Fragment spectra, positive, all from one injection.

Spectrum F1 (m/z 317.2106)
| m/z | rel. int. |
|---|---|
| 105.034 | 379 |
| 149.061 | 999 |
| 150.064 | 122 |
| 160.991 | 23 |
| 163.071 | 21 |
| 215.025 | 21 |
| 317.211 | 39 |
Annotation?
Ion formula probably C18H30NaO3+. This ion alone may not settle the call. It comes off at 6.8 min.
Assigned peaks: 317.211 precursor; 149.061 C9H9O2+; 105.034 C7H5O+

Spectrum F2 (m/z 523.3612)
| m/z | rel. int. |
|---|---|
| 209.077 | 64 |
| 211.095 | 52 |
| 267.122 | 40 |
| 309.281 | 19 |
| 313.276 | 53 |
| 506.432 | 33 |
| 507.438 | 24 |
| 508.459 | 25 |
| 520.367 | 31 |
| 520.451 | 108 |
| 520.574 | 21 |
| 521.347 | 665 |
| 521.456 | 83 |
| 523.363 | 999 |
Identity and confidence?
Ion formula C28H52NaO7+; adduct and structure open. A better scan would help confirm this. It comes off at 8.5 min.

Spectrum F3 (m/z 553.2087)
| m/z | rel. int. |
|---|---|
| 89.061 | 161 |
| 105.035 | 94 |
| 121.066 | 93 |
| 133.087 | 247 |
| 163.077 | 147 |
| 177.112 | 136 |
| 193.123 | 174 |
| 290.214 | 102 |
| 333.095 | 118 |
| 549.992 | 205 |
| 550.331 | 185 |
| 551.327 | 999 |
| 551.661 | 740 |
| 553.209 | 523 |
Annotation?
Ion formula probably C28H34NaO10+. A better scan would help confirm this. Much of the strong signal is not assigned to this ion. It comes off at 6.8 min.

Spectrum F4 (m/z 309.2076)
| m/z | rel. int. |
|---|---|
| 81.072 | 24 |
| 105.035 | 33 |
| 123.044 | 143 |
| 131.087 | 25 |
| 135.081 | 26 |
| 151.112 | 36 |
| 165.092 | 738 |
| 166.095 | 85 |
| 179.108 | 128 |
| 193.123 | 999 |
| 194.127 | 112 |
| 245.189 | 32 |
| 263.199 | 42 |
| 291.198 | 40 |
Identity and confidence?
Ion formula probably C18H29O4+. A better scan would help confirm this. It comes off at 6.4 min.
Assigned peaks: 291.198 C18H27O3+ loss of H2O; 263.199 C17H27O2+ loss of CH2O2; 193.123 C12H17O2+; 179.108 C11H15O2+; 165.092 C10H13O2+; 123.044 C7H7O2+

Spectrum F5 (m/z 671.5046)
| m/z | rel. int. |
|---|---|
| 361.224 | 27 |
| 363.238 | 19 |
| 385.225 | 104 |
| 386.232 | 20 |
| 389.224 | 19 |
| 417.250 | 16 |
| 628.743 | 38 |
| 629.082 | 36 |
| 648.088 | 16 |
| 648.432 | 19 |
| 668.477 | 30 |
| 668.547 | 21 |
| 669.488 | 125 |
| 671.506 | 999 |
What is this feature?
Likely inorganic or metal-containing ion. A better scan would help confirm this. It comes off at 10.8 min.

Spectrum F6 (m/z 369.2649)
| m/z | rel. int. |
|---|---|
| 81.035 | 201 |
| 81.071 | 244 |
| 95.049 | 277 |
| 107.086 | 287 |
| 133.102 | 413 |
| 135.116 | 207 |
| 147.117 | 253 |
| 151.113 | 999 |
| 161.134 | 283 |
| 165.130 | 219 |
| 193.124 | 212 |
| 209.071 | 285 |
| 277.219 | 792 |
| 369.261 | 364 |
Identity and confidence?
A weak lead: MG 18:3;O, C21H36O5, [M+H]+. It comes off at 6.4 min.
Assigned peaks: 369.261 precursor; 277.219 C18H29O2+ loss of C3H8O3; 193.124 C12H17O2+; 161.134 C12H17+; 151.113 C10H15O+; 147.117 C11H15+; 135.116 C10H15+; 133.102 C10H13+; 107.086 C8H11+; 95.049 C6H7O+; 81.071 C6H9+; 81.035 C5H5O+

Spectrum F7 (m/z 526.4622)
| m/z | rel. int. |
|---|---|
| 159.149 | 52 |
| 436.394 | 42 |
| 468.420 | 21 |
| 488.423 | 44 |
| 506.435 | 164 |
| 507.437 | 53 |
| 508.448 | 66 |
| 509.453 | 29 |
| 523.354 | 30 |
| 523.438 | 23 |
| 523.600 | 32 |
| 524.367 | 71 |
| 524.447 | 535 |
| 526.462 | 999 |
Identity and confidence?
Ion formula probably C35H60NO2+. This ion alone may not settle the call. It comes off at 8.8 min.

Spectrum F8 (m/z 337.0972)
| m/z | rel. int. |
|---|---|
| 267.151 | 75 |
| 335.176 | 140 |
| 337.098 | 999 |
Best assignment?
Ion formula probably C25H14Na+. May be an in-source fragment. It comes off at 9.6 min.

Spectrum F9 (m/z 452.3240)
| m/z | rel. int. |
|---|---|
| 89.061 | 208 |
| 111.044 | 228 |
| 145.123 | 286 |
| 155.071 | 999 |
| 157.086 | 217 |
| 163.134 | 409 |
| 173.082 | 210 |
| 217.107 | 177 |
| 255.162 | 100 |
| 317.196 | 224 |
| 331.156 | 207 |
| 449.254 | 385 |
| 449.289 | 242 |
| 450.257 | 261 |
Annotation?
Tentatively Bis[2-(2-butoxyethoxy)ethyl] hexandioate, CCCCOCCOCCOC(=O)CCCCC(=O)OCCOCCOCCCC (C22H42O8, [M+NH4]+). It comes off at 6.6 min.
Assigned peaks: 217.107 C10H17O5+; 173.082 C8H13O4+; 163.134 C8H19O3+; 157.086 C8H13O3+; 155.071 C8H11O3+; 145.123 C8H17O2+; 111.044 C6H7O2+; 89.061 C4H9O2+
Ranked candidates for C22H42O8 [M+NH4]+: Bis[2-(2-butoxyethoxy)ethyl] hexandioate, CCCCOCCOCCOC(=O)CCCCC(=O)OCCOCCOCCCC: 0.65; bis[2-[2-(2-methylpropoxy)ethoxy]ethyl] hexanedioate, CC(C)COCCOCCOC(=O)CCCCC(=O)OCCOCCOCC(C)C: 0.05; not listed: 0.30

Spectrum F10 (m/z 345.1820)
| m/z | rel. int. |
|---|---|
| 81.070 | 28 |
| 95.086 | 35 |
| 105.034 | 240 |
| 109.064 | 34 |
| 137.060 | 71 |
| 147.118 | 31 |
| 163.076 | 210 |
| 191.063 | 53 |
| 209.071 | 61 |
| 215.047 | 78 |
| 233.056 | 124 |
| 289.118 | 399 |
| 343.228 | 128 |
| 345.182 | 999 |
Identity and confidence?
C15H31NaO5P+; most likely C15H31O5P as [M+Na]+. No structure assigned. Likely class: Organic phosphonic acids and derivatives. A better scan would help confirm this. It comes off at 6.4 min.
Assigned peaks: 345.182 precursor; 289.118 C11H23NaO5P+ loss of C4H8; 233.056 C7H15NaO5P+; 215.047 C7H13NaO4P+; 163.076 C10H11O2+; 147.118 C11H15+; 137.060 C8H9O2+; 109.064 C7H9O+; 105.034 C7H5O+; 95.086 C7H11+; 81.070 C6H9+
Ranked candidates for C15H31O5P [M+Na]+: butyl 3-dibutoxyphosphorylpropanoate, CCCCOC(=O)CCP(=O)(OCCCC)OCCCC: 0.29; butyl 2-dibutoxyphosphorylpropanoate, CCCCOC(=O)C(C)P(=O)(OCCCC)OCCCC: 0.04; not listed: 0.67

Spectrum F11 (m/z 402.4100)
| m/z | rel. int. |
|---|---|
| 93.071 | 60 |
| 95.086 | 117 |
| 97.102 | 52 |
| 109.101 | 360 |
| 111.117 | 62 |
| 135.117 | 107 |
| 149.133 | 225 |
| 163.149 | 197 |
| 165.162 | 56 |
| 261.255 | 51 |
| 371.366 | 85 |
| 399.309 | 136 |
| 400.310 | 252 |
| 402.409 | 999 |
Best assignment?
Ion formula probably C28H52N+. Likely class: Steroids and steroid derivatives. A better scan would help confirm this. It comes off at 8.6 min.
Assigned peaks: 402.409 precursor; 371.366 C27H47+ loss of CH5N; 165.162 C12H21+; 163.149 C12H19+; 149.133 C11H17+; 135.117 C10H15+; 111.117 C8H15+; 109.101 C8H13+; 97.102 C7H13+; 95.086 C7H11+; 93.071 C7H9+

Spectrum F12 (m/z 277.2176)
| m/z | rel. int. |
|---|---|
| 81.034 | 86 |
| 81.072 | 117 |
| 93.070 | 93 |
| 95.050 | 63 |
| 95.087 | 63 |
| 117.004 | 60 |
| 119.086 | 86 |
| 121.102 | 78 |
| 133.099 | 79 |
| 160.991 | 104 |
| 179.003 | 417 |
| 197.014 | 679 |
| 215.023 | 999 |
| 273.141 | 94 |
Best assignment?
Ion formula probably C18H29O2+. Much of the strong signal is not assigned to this ion. It comes off at 6.8 min.

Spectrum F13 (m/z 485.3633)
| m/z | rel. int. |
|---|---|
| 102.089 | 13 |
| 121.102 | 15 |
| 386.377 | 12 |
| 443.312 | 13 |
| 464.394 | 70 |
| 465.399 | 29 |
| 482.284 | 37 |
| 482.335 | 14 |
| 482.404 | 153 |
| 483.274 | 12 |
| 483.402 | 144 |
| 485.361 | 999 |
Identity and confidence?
Ion formula probably C29H50NaO4+. This ion alone may not settle the call. It comes off at 8.2 min.

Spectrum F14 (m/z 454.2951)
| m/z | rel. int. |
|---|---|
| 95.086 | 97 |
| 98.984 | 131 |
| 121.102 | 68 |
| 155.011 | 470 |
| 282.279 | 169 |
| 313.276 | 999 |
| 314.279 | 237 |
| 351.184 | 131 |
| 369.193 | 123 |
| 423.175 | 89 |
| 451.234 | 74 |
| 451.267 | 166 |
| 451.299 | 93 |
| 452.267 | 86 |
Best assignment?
A weak lead: LPE 16:0, C21H44NO7P, [M+H]+. It comes off at 6.4 min.
Assigned peaks: 313.276 C19H37O3+; 282.279 C18H36NO+; 121.102 C9H13+; 98.984 H4O4P+; 95.086 C7H11+

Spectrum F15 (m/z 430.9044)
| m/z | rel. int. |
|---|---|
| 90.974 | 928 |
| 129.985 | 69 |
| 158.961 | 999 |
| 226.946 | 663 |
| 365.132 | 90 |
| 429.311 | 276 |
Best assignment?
Likely inorganic or metal-containing ion. It comes off at 11.1 min.

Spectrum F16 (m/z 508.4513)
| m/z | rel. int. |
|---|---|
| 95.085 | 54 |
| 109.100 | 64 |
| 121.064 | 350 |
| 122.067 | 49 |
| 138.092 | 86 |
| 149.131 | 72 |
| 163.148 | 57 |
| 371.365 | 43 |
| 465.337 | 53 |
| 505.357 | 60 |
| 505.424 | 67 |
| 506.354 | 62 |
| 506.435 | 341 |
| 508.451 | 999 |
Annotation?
Tentatively CC(C)CCCC(C)C1CCC2C3CCC4CC(NCCc5ccc(O)cc5)CCC4(C)C3CCC12C (C35H57NO, [M+H]+). It comes off at 8.7 min.
Assigned peaks: 508.451 precursor; 371.365 C27H47+; 163.148 C12H19+; 149.131 C11H17+; 138.092 C8H12NO+; 121.064 C8H9O+; 109.100 C8H13+; 95.085 C7H11+
Ranked candidates for C35H57NO [M+H]+: CC(C)CCCC(C)C1CCC2C3CCC4CC(NCCc5ccc(O)cc5)CCC4(C)C3CCC12C: 0.51; CC(C)CCCC(C)C1CCC2C3CCC4CC(NCC(O)c5ccccc5)CCC4(C)C3CCC12C: 0.03; not listed: 0.46

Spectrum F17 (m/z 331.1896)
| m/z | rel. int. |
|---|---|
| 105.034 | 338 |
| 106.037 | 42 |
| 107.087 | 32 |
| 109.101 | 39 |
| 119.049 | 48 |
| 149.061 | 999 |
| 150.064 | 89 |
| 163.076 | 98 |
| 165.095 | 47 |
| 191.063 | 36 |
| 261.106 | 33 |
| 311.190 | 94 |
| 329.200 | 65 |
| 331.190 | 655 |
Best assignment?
Tentatively 2-(2-heptoxyethoxy)ethyl benzoate, CCCCCCCOCCOCCOC(=O)c1ccccc1 (C18H28O4, [M+Na]+). It comes off at 6.4 min.
Assigned peaks: 331.190 precursor; 163.076 C10H11O2+; 149.061 C9H9O2+; 119.049 C8H7O+; 105.034 C7H5O+
Ranked candidates for C18H28O4 [M+Na]+: 2-(2-heptoxyethoxy)ethyl benzoate, CCCCCCCOCCOCCOC(=O)c1ccccc1: 0.55; not listed: 0.45

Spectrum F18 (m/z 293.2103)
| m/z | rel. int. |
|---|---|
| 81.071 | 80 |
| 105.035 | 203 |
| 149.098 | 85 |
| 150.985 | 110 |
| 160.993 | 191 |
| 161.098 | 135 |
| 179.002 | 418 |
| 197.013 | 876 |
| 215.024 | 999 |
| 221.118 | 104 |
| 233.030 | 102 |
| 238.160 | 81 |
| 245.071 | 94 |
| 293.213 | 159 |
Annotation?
Ion formula probably C18H29O3+. A better scan would help confirm this. Much of the strong signal is not assigned to this ion. It comes off at 6.6 min.

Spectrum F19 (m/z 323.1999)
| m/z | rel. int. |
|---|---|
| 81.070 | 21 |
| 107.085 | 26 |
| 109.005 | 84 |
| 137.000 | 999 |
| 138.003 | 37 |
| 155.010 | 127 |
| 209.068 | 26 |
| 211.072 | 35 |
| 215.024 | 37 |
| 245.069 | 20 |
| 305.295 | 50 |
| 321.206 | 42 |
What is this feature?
Ion formula probably C15H32O5P+. A better scan would help confirm this. It comes off at 6.4 min.
Assigned peaks: 155.010 C3H8O5P+; 137.000 C3H6O4P+; 109.005 C2H6O3P+
Ranked candidates for C15H31O5P [M+H]+: butyl 3-dibutoxyphosphorylpropanoate, CCCCOC(=O)CCP(=O)(OCCCC)OCCCC: 0.22; butyl 2-dibutoxyphosphorylpropanoate, CCCCOC(=O)C(C)P(=O)(OCCCC)OCCCC: 0.04; not listed: 0.74

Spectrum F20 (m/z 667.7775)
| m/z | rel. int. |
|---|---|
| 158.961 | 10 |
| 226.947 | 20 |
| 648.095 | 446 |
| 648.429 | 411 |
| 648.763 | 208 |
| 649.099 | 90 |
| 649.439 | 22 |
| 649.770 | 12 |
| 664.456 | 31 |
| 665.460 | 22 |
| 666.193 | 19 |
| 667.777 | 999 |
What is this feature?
Likely inorganic or metal-containing ion. A better scan would help confirm this. It comes off at 11.1 min.

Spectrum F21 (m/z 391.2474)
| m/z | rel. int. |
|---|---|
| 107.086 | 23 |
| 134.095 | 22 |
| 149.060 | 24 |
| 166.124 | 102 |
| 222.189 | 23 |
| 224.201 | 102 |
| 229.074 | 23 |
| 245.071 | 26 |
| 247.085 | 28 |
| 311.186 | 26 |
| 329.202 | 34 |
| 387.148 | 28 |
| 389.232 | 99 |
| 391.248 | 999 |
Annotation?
Ion formula C21H36NaO5+; adduct and structure open. This ion alone may not settle the call. It comes off at 6.3 min.

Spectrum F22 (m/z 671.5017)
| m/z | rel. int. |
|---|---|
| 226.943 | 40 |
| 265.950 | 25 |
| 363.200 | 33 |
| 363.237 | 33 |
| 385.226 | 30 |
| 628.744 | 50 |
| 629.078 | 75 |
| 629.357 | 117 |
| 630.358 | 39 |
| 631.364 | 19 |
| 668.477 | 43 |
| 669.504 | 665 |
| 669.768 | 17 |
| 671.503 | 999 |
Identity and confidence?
Likely inorganic or metal-containing ion. It comes off at 10.6 min.

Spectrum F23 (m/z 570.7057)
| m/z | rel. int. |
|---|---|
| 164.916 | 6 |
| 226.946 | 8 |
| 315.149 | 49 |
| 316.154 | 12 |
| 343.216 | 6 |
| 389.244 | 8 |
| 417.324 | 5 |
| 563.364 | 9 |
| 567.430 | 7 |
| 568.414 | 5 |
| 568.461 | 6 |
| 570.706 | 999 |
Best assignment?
Likely inorganic or metal-containing ion. A better scan would help confirm this. It comes off at 10.0 min.

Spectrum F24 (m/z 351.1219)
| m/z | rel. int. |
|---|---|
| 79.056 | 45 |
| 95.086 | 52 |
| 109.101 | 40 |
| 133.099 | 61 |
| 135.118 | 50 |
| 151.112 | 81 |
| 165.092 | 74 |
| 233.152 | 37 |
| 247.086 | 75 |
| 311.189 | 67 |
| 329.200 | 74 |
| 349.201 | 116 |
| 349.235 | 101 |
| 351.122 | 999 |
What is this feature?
Ion formula C19H20NaO5+; adduct and structure open. This ion alone may not settle the call. It comes off at 6.3 min.

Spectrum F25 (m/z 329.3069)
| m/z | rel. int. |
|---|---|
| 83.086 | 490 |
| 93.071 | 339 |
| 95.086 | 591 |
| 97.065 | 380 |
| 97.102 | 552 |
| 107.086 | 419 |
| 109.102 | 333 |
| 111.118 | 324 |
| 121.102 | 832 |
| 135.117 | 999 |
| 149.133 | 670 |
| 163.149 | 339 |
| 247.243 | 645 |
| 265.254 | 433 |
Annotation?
[M+H]+ of C20H40O3; a weak lead is ethyl 9-hydroxyoctadecanoate, CCCCCCCCCC(O)CCCCCCCC(=O)OCC or something close to it. It comes off at 8.4 min.
Assigned peaks: 265.254 C18H33O+ loss of C2H8O2; 247.243 C18H31+ loss of C2H10O3; 163.149 C12H19+; 149.133 C11H17+; 135.117 C10H15+; 121.102 C9H13+; 111.118 C8H15+; 109.102 C8H13+; 107.086 C8H11+; 97.102 C7H13+; 97.065 C6H9O+; 95.086 C7H11+; 93.071 C7H9+; 83.086 C6H11+
Ranked candidates for C20H40O3 [M+H]+: ethyl 18-hydroxyoctadecanoate, CCOC(=O)CCCCCCCCCCCCCCCCCO: 0.07; ethyl 12-hydroxyoctadecanoate, CCCCCCC(O)CCCCCCCCCCC(=O)OCC: 0.05; ethyl 10-hydroxyoctadecanoate, CCCCCCCCC(O)CCCCCCCCC(=O)OCC: 0.03; ethyl 9-hydroxyoctadecanoate, CCCCCCCCCC(O)CCCCCCCC(=O)OCC: 0.03; not listed: 0.82

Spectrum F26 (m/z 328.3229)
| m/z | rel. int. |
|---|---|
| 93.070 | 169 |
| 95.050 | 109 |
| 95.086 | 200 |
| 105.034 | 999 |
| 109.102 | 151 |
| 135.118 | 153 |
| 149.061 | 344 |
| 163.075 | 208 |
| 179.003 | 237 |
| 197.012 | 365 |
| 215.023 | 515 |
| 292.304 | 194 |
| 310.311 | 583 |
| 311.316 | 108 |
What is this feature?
Ion formula probably C20H42NO2+. A better scan would help confirm this. It comes off at 6.5 min.

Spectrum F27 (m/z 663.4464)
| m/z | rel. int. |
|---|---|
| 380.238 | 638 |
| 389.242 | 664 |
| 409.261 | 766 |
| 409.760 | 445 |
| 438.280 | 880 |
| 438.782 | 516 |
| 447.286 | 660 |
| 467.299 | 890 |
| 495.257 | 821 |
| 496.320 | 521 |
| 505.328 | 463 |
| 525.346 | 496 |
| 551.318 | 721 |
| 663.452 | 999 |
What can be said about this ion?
Ion formula probably C42H64O4P+. A better scan would help confirm this. It comes off at 11.3 min.

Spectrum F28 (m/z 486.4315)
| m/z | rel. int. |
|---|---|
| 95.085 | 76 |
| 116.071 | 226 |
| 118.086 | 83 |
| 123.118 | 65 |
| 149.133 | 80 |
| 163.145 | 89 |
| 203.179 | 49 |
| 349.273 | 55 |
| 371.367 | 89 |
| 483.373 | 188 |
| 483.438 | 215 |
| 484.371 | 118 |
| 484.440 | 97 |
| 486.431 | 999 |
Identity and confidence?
Ion formula probably C32H56NO2+. It comes off at 8.5 min.
Assigned peaks: 486.431 precursor; 371.367 C27H47+; 203.179 C15H23+; 149.133 C11H17+; 123.118 C9H15+; 118.086 C5H12NO2+; 116.071 C5H10NO2+; 95.085 C7H11+
Ranked candidates for C32H52O2 [M+NH4]+: lupeol acetate, C=C(C)C1CCC2(C)CCC3(C)C(CCC4C5(C)CCC(OC(C)=O)C(C)(C)C5CCC43C)C12: 0.10; not listed: 0.90

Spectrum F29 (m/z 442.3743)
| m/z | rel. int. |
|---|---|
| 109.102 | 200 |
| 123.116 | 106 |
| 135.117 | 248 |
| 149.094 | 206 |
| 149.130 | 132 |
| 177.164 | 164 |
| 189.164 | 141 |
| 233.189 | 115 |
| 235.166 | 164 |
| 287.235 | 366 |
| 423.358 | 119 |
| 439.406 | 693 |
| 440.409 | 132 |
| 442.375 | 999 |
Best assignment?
Ion formula probably C30H49O2+. The selected precursor is its M+1 isotope peak. It comes off at 8.9 min.

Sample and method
Source: Homo sapiens
Acquired on: impact
Study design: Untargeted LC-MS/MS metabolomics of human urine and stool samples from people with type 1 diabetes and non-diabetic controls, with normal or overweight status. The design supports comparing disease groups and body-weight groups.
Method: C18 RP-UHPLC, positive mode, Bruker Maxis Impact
Material: Stool
Project: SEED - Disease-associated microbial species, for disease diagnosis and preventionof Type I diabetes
